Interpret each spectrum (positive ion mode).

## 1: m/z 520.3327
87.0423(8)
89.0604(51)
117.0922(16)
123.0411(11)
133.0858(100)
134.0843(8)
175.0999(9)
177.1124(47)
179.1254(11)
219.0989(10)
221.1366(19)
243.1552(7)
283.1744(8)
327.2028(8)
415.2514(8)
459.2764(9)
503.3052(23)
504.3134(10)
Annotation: [M+NH4]+ of C22H46O12, probably undecaethylene glycol, OCCOCCOCCOCCOCCOCCOCCOCCOCCOCCOCCO. A better scan would help confirm this. Retention time: 2.8 min.
Chance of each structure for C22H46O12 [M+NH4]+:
- undecaethylene glycol, OCCOCCOCCOCCOCCOCCOCCOCCOCCOCCOCCO 0.79
- something else 0.21
Assigned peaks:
- 89.0604 C4H9O2+ (piece *CCOCCO)
- 283.1744 C12H27O7+ (piece *OCCOCCOCCOCCOCCOCCO)
- 327.2028 C14H31O8+ (piece *OCCOCCOCCOCCOCCOCCOCCO)
- 415.2514 C18H39O10+ (piece *OCCOCCOCCOCCOCCOCCOCCOCCOCCO)
- 503.3052 C22H47O12+ loss of NH3

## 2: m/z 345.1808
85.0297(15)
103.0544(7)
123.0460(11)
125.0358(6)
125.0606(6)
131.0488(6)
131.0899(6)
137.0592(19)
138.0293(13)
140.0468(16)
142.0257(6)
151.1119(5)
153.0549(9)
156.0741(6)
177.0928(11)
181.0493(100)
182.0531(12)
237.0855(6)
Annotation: Likely formula C19H24N2O4 ([M+H]+, ion C19H25N2O4+). Retention time: 2.9 min.
Assigned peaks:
- 103.0544 C8H7+
- 125.0606 C7H9O2+
- 131.0488 C9H7O+
- 137.0592 C8H9O2+
- 140.0468 C7H8O3+•
- 151.1119 C10H15O+
- 153.0549 C8H9O3+
- 181.0493 C9H9O4+

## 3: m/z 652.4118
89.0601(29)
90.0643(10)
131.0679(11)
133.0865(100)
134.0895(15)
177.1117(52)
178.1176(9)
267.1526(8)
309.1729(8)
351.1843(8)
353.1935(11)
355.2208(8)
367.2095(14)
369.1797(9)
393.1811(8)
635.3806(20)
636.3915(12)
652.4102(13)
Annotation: [M+NH4]+ of C28H58O15, probably HO-PEG14-OH, OCCOCCOCCOCCOCCOCCOCCOCCOCCOCCOCCOCCOCCOCCO. Likely class: Organooxygen compounds. Retention time: 3.0 min.
Chance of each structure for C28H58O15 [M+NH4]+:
- HO-PEG14-OH, OCCOCCOCCOCCOCCOCCOCCOCCOCCOCCOCCOCCOCCOCCO 0.85
- something else 0.15
Assigned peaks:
- 89.0601 C4H9O2+ (piece *CCOCCO)
- 652.4102 C28H62NO15+ (precursor)

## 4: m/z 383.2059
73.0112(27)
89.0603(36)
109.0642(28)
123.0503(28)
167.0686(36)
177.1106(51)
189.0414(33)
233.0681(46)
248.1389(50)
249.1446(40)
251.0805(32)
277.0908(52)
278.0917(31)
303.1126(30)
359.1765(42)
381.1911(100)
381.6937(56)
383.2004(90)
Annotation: Fragments with one fitting formula: 89.0603 C4H9O2+. Commonly read as 89.0603 (polyethylene glycol unit), though other structures fit. No confident formula. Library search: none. Retention time: 3.1 min.

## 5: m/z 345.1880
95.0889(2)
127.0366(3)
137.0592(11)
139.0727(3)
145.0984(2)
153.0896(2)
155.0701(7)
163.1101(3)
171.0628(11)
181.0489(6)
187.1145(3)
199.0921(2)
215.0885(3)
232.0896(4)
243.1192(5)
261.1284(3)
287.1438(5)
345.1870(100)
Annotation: Formula candidates: C15H30NaO7+ (62% of fragment height). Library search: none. Retention time: 3.2 min.

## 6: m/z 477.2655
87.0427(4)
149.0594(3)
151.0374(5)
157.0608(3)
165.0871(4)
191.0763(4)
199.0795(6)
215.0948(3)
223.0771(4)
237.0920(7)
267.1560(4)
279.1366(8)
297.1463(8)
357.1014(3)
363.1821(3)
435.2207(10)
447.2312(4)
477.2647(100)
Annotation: Neutral losses: C3H6 to 435.2207. Fragments with one fitting formula: 157.0608 C6H9N2O3+. No confident formula. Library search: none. Retention time: 3.2 min.

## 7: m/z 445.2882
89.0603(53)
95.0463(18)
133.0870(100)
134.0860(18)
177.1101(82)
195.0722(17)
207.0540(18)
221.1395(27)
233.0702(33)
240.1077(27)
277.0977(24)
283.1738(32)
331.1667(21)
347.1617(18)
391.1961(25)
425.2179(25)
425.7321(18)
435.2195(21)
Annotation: Fragments with one fitting formula: 89.0603 C4H9O2+. Commonly read as 89.0603 (polyethylene glycol unit), though other structures fit. No confident formula. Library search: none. Retention time: 3.3 min.

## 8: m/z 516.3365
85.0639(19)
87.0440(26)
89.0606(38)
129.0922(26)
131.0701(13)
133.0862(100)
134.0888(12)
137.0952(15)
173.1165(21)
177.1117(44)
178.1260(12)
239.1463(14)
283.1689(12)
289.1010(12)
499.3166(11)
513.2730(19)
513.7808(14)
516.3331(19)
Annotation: Tentatively C=CCOCCOCCOCCOCCOCCOCCOCCOCCOCCOCCO (C23H46O11, [M+NH4]+). Likely class: Organooxygen compounds. A better scan would help confirm this. Retention time: 3.4 min.
Chance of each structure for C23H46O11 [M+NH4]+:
- C=CCOCCOCCOCCOCCOCCOCCOCCOCCOCCOCCO 0.53
- something else 0.47
Assigned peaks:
- 85.0639 C5H9O+
- 87.0440 C4H7O2+
- 89.0606 C4H9O2+
- 131.0701 C6H11O3+
- 137.0952 C9H13O+
- 173.1165 C9H17O3+
- 283.1689 C19H23O2+
- 516.3331 C23H50NO11+ (precursor)

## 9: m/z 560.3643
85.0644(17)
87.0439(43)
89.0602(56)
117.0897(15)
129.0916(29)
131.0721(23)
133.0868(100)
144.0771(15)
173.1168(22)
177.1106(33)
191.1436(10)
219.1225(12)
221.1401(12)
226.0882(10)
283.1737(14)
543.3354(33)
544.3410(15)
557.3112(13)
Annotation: Ion formula probably C25H54NO12+. Retention time: 3.4 min.
Chance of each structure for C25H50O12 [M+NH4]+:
- C=CCOCCOCCOCCOCCOCCOCCOCCOCCOCCOCCOCCO 0.21
- OCCOCCOCCOCCOCCOCCOCCOCCOCCOCCOC1CCCCO1 0.05
- CC(C)(C)OC(=O)CCOCCOCCOCCOCCOCCOCCOCCOCCOCCO 0.03
- something else 0.71
Assigned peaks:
- 85.0644 C5H9O+
- 87.0439 C4H7O2+
- 89.0602 C4H9O2+
- 129.0916 C7H13O2+
- 131.0721 C9H9N+•
- 173.1168 C9H17O3+
- 191.1436 C13H19O+
- 219.1225 C10H19O5+
- 221.1401 C13H19NO2+•
- 283.1737 C12H27O7+
- 543.3354 C25H51O12+ loss of NH3

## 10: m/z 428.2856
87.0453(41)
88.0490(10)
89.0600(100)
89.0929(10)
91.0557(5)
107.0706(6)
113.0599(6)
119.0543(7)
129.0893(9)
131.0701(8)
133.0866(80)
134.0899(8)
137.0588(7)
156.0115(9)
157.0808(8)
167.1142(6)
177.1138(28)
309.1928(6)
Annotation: Composition C19H42NO9+; not identified further. A better scan would help confirm this. Retention time: 3.4 min.
Assigned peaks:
- 89.0600 C4H9O2+
- 107.0706 C4H11O3+
- 113.0599 C6H9O2+
- 131.0701 C6H11O3+
- 137.0588 C8H9O2+

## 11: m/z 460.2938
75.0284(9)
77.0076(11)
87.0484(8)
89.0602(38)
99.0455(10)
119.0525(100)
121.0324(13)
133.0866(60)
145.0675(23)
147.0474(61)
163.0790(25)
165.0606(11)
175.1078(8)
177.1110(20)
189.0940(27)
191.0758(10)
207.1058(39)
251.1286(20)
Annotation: Fragments with one fitting formula: 89.0602 C4H9O2+. Commonly read as 89.0602 (polyethylene glycol unit), though other structures fit. No confident formula. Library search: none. Retention time: 3.4 min.

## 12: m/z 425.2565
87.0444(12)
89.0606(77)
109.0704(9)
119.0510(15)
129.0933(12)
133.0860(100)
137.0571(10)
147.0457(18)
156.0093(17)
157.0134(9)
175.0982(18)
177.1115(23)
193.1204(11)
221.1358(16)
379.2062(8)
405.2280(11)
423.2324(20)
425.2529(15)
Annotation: Fragments with one fitting formula: 89.0606 C4H9O2+, 87.0444 C4H7O2+. Commonly read as 89.0606 (polyethylene glycol unit), though other structures fit. No confident formula. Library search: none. Retention time: 3.5 min.

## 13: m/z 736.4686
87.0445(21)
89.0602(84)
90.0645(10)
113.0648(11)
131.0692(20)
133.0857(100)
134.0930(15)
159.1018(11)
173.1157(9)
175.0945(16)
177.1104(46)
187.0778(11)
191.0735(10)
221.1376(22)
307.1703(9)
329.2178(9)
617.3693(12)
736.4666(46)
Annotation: Likely formula C33H66O16 ([M+NH4]+, ion C33H70NO16+). A better scan would help confirm this. Retention time: 3.9 min.
Chance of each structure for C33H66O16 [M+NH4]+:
- C=CCOCCOCCOCCOCCOCCOCCOCCOCCOCCOCCOCCOCCOCCOCCOCCO 0.25
- CC(C)(C)OC(=O)CCOCCOCCOCCOCCOCCOCCOCCOCCOCCOCCOCCOCCOCCO 0.07
- OCCOCCOCCOCCOCCOCCOCCOCCOCCOCCOCCOCCOCCOCCOC1CCCCO1 (in silico) 0.03
- something else 0.65
Assigned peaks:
- 87.0445 C4H7O2+
- 89.0602 C4H9O2+
- 159.1018 C8H15O3+
- 221.1376 C10H21O5+
- 307.1703 C21H23O2+
- 736.4666 C33H70NO16+ (precursor)

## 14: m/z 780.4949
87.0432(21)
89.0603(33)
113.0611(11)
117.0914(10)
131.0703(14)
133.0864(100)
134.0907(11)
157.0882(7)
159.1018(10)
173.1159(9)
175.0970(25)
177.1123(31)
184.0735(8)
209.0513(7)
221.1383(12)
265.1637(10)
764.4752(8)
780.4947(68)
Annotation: Ion formula probably C35H74NO17+. This spectrum alone may not be enough to confirm it. Retention time: 4.0 min.
Chance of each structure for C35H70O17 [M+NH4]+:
- C=CCOCCOCCOCCOCCOCCOCCOCCOCCOCCOCCOCCOCCOCCOCCOCCOCCO 0.14
- something else 0.86
Assigned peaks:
- 87.0432 C4H7O2+
- 89.0603 C4H9O2+
- 117.0914 C6H13O2+
- 131.0703 C6H11O3+
- 159.1018 C8H15O3+
- 175.0970 C8H15O4+
- 221.1383 C10H21O5+
- 265.1637 C12H25O6+
- 780.4947 C35H74NO17+ (precursor)

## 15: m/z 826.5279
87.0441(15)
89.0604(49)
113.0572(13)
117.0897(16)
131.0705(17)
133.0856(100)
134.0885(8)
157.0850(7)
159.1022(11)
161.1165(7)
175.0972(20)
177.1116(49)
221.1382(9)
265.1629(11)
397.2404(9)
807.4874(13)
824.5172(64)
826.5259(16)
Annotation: Fragments with one fitting formula: 159.1022 C8H15O3+, 89.0604 C4H9O2+, 87.0441 C4H7O2+. Commonly read as 89.0604 (polyethylene glycol unit), though other structures fit. No confident formula. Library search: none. Retention time: 4.0 min.

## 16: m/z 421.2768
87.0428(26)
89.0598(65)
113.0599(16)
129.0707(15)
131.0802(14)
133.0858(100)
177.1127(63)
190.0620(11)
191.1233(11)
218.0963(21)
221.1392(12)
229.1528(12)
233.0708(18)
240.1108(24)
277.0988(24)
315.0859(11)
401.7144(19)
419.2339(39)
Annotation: Fragments with one fitting formula: 129.0707 C10H9+, 89.0598 C4H9O2+. Commonly read as 89.0598 (polyethylene glycol unit), though other structures fit. No confident formula. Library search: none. Retention time: 4.0 min.

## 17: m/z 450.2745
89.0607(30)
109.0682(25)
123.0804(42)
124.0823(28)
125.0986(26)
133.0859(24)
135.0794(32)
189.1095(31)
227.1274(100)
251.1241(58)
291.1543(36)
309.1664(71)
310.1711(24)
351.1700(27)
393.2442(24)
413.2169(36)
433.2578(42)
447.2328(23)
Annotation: Fragments with one fitting formula: 89.0607 C4H9O2+. Commonly read as 89.0607 (polyethylene glycol unit), though other structures fit. No confident formula. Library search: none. Retention time: 4.1 min.

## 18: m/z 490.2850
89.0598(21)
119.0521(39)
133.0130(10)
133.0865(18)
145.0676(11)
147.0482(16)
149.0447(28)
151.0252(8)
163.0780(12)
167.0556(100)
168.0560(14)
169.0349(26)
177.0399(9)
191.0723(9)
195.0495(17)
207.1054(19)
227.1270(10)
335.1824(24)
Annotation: Fragments with one fitting formula: 89.0598 C4H9O2+. Commonly read as 89.0598 (polyethylene glycol unit), though other structures fit. Formula candidates: C24H44NO7S+ (87% of fragment height). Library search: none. Retention time: 4.4 min.

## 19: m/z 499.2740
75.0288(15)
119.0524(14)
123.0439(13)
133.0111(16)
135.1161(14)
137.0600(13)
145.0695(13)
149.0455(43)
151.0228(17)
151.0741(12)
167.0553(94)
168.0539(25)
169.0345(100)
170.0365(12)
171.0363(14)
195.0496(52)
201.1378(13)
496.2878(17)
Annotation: Fragments with one fitting formula: 135.1161 C10H15+. No confident formula. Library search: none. Retention time: 4.4 min.

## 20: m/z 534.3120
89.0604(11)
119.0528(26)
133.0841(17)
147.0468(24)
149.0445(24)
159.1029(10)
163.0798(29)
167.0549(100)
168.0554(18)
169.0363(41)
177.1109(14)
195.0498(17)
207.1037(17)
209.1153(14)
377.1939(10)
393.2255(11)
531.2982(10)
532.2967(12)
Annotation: Fragments with one fitting formula: 89.0604 C4H9O2+. No confident formula. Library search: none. Retention time: 4.5 min.

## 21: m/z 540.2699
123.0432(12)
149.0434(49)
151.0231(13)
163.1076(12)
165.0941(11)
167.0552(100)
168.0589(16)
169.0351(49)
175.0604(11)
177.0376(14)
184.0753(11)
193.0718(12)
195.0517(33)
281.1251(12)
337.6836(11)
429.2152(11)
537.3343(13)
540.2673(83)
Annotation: Fragments with one fitting formula: 163.1076 C6H15N2O3+. No confident formula. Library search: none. Retention time: 4.5 min.

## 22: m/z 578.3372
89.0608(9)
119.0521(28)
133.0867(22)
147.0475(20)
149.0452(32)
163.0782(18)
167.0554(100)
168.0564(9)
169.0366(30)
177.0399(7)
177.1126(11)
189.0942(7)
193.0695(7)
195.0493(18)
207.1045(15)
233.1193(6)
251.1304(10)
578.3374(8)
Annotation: Formula candidates: C28H52NO9S+ (93% of fragment height). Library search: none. Retention time: 4.5 min.

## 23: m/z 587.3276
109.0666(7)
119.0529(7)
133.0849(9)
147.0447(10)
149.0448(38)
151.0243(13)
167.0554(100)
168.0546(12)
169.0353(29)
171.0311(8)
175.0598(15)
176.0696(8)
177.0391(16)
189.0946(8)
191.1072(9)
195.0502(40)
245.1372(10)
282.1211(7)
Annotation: Reads as siloxane background ion. A better scan would help confirm this. Retention time: 4.5 min.

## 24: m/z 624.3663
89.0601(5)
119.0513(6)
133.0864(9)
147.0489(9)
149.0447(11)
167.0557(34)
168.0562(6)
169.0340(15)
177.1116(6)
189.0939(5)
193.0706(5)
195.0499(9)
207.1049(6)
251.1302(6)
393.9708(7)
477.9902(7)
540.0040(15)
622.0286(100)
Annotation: Fragments with one fitting formula: 89.0601 C4H9O2+. No confident formula. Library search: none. Retention time: 4.5 min.

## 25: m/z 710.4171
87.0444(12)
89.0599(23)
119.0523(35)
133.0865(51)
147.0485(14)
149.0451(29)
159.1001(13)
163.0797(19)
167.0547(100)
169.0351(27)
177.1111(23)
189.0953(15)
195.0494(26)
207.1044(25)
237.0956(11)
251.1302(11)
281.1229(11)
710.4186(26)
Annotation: Fragments with one fitting formula: 89.0599 C4H9O2+, 87.0444 C4H7O2+. Commonly read as 89.0599 (polyethylene glycol unit), though other structures fit. No confident formula. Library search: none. Retention time: 4.6 min.

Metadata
Organism: Homo sapiens
Acquired on: maXis
Preparation in this study: Skin sampled with 50% ethanol-soaked cotton swabs, extracted with 100% methanol, internal standards sulfamethizole and sulfachloropyridazine; reverse-phase C18 LC-MS, ESI positive, maXis Impact HD.
Clinical group: transplant recipients, chronic illness
Time: clinic visit
Treatment: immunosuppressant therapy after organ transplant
Extract: methanol 100%
Method: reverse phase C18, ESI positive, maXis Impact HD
Side: Right
Material: hand skin swab
Title: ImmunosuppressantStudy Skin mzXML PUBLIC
